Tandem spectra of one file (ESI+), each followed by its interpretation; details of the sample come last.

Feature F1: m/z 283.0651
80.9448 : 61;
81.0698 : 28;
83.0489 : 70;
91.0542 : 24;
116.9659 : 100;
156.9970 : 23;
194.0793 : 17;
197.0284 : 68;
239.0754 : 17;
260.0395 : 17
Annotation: Precursor loses CO2 to 239.0754. Fragments with one fitting formula: 91.0542 C7H7+, 83.0489 C5H7O+, 81.0698 C6H9+. Possible markers: 91.0542 (benzyl or tropylium).

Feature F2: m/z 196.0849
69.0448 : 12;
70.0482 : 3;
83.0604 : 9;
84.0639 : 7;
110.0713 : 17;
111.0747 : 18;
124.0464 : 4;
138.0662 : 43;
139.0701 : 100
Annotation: Fragments with one fitting formula: 138.0662 C6H8N3O+, 110.0713 C5H8N3+, 83.0604 C4H7N2+, 69.0448 C3H5N2+. Possible markers: 110.0713 (histidine immonium).

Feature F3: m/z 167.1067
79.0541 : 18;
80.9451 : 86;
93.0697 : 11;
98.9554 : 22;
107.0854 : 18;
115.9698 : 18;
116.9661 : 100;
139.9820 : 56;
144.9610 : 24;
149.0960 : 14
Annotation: Best ion formula, uncertain: C10H15O2+. Much of the strong signal is not assigned to this ion.

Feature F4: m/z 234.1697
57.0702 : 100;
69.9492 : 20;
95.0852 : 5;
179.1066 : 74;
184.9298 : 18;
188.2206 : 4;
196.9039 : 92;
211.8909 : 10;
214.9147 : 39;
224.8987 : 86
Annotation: Best ion formula, uncertain: C11H24NO4+. Much of the strong signal is not assigned to this ion.

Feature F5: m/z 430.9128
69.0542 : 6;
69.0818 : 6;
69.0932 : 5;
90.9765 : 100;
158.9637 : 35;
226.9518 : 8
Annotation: Reads as salt cluster ion (C6H6O12Na7+). Confidence 0.84.

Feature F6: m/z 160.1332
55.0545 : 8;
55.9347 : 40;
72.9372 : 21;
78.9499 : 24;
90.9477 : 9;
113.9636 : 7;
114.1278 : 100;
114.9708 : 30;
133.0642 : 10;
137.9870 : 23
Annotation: Composition C8H18NO2+; not identified further. Much of the strong signal is not assigned to this ion.

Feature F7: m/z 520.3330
89.0596 : 100 = C4H9O2+ from *CCOCCO;
100.9924 : 8;
133.0854 : 27 = C6H13O3+ from *CCOCCOCCO;
177.1114 : 8 = C8H17O4+ from *CCOCCOCCOCCO;
217.9593 : 8
Annotation: [M+NH4]+ of C22H46O12, probably undecaethylene glycol, OCCOCCOCCOCCOCCOCCOCCOCCOCCOCCOCCO. Likely class: Organooxygen compounds. Confidence 0.88.
Ranked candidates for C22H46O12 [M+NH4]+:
  undecaethylene glycol, OCCOCCOCCOCCOCCOCCOCCOCCOCCOCCOCCO (0.88)
  not listed (0.12)

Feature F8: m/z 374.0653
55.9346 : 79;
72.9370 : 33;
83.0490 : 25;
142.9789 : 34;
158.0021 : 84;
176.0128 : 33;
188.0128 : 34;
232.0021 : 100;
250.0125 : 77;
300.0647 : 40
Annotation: Reads as iron adduct ion (FeC14H22O8+). Confidence 0.59.

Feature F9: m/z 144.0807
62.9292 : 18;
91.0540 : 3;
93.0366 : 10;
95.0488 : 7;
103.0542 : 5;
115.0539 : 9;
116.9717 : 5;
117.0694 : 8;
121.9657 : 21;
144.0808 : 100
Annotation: Composition C10H10N+; not identified further.

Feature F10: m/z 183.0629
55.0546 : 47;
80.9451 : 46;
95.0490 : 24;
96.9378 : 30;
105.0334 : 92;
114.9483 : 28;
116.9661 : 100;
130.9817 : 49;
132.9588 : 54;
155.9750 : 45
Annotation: Fragments with one fitting formula: 55.0546 C4H7+.

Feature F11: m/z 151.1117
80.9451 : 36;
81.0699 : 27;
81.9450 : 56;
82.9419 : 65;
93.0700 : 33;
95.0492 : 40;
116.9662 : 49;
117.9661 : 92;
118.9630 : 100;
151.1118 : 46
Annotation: Composition C10H15O+; not identified further. Much of the strong signal is not assigned to this ion.

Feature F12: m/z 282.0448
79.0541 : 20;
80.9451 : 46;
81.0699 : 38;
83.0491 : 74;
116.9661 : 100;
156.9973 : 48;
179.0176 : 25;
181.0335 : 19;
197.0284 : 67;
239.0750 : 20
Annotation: Fragments with one fitting formula: 83.0491 C5H7O+, 81.0699 C6H9+, 79.0541 C6H7+.

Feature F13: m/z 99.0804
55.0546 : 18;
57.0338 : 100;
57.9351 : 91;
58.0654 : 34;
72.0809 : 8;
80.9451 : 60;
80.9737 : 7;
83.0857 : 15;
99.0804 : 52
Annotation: Best ion formula, uncertain: C6H11O+.

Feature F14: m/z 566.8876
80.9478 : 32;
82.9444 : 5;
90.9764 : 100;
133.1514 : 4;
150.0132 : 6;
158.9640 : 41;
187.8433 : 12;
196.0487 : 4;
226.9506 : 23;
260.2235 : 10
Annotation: Likely inorganic or metal-containing ion. Confidence 0.80.

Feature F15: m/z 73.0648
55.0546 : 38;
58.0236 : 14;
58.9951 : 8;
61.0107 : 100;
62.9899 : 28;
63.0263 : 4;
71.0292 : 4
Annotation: Ion C4H9O+, likely [M+H]+ of C4H8O; structure open.

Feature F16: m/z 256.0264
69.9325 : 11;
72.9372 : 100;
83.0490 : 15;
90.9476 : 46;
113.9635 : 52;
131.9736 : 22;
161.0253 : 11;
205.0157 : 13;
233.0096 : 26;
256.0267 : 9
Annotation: Likely inorganic or metal-containing ion. Confidence 0.80.

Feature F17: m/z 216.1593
55.0547 : 67 = C4H7+;
83.0494 : 87 = C5H7O+;
91.0543 : 14 = C7H7+;
101.0600 : 16 = C5H9O2+;
111.0442 : 100 = C6H7O2+;
129.0550 : 14 = C6H9O3+;
155.0703 : 93;
164.9660 : 17;
166.9459 : 15;
173.0816 : 56
Annotation: Best ion formula, uncertain: C11H22NO3+. Confidence 0.59.

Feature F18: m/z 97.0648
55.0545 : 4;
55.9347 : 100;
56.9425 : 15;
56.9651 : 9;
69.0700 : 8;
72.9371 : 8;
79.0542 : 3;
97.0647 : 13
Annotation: Ion C6H9O+, likely [M+H]+ of C6H8O; structure open. Much of the strong signal is not assigned to this ion.

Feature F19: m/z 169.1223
55.0546 : 27 = C4H7+;
71.0493 : 25 = C4H7O+;
79.0545 : 23 = C6H7+;
80.9452 : 51;
81.0699 : 39 = C6H9+;
83.0858 : 23 = C6H11+;
109.0649 : 25 = C7H9O+;
111.0806 : 32 = C7H11O+;
116.9662 : 100;
127.0754 : 65 = C7H11O2+
Annotation: Ion C10H17O2+, likely [M+H]+ of C10H16O2; structure open. Confidence 0.86.

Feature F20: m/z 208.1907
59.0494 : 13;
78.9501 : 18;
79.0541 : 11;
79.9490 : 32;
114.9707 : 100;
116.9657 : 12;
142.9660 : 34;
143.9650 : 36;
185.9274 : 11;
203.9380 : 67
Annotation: Unknown.

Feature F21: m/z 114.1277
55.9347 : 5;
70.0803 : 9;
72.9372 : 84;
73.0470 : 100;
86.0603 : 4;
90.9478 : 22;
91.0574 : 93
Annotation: Composition C7H16N+; not identified further. Much of the strong signal is not assigned to this ion.

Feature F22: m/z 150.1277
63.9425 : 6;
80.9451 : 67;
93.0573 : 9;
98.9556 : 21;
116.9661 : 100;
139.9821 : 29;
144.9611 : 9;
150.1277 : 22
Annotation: Best ion formula, uncertain: C10H16N+. Much of the strong signal is not assigned to this ion.

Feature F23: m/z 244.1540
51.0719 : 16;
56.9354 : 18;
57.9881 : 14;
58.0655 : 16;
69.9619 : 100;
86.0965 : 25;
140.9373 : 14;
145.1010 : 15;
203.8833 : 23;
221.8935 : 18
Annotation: Best ion formula, uncertain: C12H22NO4+. Much of the strong signal is not assigned to this ion.

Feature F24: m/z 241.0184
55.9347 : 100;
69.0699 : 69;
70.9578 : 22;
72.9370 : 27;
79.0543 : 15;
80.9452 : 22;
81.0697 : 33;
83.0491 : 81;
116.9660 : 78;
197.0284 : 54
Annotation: Precursor loses CO2 to 197.0284. Fragments with one fitting formula: 83.0491 C5H7O+, 79.0543 C6H7+.

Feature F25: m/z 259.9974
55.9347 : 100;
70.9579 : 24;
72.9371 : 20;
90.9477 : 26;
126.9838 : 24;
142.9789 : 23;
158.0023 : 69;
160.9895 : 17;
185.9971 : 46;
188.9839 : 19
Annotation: Reads as iron adduct ion (FeC8H12O6+). Confidence 0.92.

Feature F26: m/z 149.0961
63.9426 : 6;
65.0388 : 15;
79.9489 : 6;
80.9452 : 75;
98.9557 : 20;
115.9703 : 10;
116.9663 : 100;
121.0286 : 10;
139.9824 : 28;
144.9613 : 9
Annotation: Best ion formula, uncertain: C10H13O+. Much of the strong signal is not assigned to this ion.

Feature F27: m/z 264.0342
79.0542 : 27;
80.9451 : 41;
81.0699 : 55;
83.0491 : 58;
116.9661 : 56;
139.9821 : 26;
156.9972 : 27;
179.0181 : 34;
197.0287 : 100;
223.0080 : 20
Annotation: Fragments with one fitting formula: 83.0491 C5H7O+, 79.0542 C6H7+.

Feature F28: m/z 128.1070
55.0546 : 66 = C4H7+;
55.9347 : 87;
59.0495 : 10 = C3H7O+;
82.0650 : 10 = C5H8N+;
83.0491 : 34 = C5H7O+;
100.0758 : 47 = C5H10NO+;
101.0592 : 5;
114.9714 : 37;
118.9634 : 9;
128.1068 : 100 = C7H14NO+ precursor
Annotation: Composition C7H14NO+; not identified further. Confidence 0.98.

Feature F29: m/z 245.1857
85.0284 : 46 = C4H5O2+;
86.0964 : 100 = C5H12N+
Annotation: Tentatively Leucylleucine, CC(C)CC(N)C(=O)NC(CC(C)C)C(=O)O or a related isomer (C12H24N2O3, [M+H]+). Likely class: Carboxylic acids and derivatives. Confidence 0.52.
Ranked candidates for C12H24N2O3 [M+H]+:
  Leucylleucine, CC(C)CC(N)C(=O)NC(CC(C)C)C(=O)O (0.34)
  H-Leu-Ile-OH, CCC(C)C(NC(=O)C(N)CC(C)C)C(=O)O (0.05)
  H-Ile-Leu-OH, CCC(C)C(N)C(=O)NC(CC(C)C)C(=O)O (0.04)
  not listed (0.57)

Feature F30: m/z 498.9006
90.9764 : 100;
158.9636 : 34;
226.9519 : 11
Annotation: Reads as salt cluster ion (C7H3O10F6Na6+). Confidence 0.96.
